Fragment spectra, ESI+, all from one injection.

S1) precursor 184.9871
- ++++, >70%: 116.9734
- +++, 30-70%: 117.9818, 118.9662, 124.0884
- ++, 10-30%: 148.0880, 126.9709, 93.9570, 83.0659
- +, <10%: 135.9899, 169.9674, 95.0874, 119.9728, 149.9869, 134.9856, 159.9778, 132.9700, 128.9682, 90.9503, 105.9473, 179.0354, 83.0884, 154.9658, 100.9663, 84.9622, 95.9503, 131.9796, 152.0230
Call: Reads as inorganic or metal-containing ion. This scan alone may not settle the call. Retention time: 9.0 min.

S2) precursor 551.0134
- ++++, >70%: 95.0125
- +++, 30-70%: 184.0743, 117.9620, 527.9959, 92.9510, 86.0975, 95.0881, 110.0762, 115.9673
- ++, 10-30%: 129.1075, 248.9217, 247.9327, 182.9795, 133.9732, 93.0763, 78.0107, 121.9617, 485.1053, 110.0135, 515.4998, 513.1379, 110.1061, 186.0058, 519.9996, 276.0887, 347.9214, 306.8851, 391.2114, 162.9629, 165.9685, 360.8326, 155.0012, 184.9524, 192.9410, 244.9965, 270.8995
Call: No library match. No confident formula. Fragments with one fitting formula: 86.0975 C5H12N+. Retention time: 8.9 min.

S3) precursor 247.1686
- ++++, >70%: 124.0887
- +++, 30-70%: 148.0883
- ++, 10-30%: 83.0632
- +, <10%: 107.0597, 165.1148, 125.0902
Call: Best ion formula, uncertain: C12H19N6+. Retention time: 8.8 min.
Assigned peaks: m/z 107.0597 C6H7N2+; m/z 124.0887 C6H10N3+; m/z 148.0883 C8H10N3+ loss of C4H9N3; m/z 165.1148 C8H13N4+ loss of C4H6N2

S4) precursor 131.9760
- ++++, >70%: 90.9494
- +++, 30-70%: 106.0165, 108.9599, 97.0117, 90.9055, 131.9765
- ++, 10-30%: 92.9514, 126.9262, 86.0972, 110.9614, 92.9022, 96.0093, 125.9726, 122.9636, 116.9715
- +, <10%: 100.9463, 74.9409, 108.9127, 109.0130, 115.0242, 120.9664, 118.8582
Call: Reads as inorganic or metal-containing ion. Retention time: 9.0 min.

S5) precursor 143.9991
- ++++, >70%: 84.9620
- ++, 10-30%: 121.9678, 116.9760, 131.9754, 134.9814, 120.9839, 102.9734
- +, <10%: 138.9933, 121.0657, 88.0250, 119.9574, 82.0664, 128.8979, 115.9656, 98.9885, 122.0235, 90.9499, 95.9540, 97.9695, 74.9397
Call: Reads as inorganic or metal-containing ion. This scan alone may not settle the call. Retention time: 9.2 min.

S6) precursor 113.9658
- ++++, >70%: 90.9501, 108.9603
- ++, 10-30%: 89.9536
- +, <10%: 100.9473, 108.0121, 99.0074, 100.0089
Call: Probably not a sample metabolite as such: iron adduct ion, FeC2H4NO+. Retention time: 9.0 min.

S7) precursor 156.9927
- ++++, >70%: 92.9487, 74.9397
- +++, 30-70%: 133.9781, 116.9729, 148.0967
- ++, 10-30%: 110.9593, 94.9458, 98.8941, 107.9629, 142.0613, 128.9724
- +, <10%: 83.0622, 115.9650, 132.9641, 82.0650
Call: Reads as inorganic or metal-containing ion. Retention time: 8.9 min.

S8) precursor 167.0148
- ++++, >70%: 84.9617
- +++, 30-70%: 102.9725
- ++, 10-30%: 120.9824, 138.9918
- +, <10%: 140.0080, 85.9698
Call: Reads as inorganic or metal-containing ion. Retention time: 9.1 min.

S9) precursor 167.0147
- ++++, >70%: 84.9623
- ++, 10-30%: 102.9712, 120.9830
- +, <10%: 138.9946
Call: Reads as inorganic or metal-containing ion. Retention time: 9.1 min.

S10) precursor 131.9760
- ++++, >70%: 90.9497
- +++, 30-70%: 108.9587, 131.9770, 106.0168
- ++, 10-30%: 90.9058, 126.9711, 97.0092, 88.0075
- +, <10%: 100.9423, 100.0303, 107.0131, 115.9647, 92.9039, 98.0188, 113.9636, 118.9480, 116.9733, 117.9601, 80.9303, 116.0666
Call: Reads as inorganic or metal-containing ion. Retention time: 9.1 min.

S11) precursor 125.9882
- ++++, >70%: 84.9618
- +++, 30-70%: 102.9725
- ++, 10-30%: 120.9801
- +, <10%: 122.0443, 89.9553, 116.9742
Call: Probably not a sample metabolite as such: iron adduct ion, FeC3H6N2+. This scan alone may not settle the call. Retention time: 9.1 min.

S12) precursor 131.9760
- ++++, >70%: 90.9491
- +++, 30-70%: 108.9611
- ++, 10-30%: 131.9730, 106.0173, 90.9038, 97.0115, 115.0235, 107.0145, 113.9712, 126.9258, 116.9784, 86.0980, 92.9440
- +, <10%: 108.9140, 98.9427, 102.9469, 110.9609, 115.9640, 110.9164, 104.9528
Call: Reads as inorganic or metal-containing ion. This scan alone may not settle the call. Retention time: 9.0 min.

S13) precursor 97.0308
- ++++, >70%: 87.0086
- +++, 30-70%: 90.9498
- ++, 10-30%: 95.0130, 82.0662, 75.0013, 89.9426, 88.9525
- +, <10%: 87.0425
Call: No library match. No confident formula. Retention time: 9.2 min.

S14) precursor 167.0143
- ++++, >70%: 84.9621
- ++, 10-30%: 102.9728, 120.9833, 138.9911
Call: Reads as inorganic or metal-containing ion. Retention time: 9.1 min.

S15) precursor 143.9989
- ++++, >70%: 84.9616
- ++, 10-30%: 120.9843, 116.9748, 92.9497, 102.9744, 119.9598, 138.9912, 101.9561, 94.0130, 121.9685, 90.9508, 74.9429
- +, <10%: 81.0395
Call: Reads as inorganic or metal-containing ion. Retention time: 9.1 min.

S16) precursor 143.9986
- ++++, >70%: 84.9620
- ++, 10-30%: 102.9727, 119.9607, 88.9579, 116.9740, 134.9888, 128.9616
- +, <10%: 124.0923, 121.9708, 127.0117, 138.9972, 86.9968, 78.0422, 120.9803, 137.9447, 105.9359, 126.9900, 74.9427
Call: Reads as inorganic or metal-containing ion. This scan alone may not settle the call. Retention time: 9.1 min.

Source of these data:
Listed for the study as a whole: Mus musculus, Trypanosoma cruzi
MS platform: maXis
Title: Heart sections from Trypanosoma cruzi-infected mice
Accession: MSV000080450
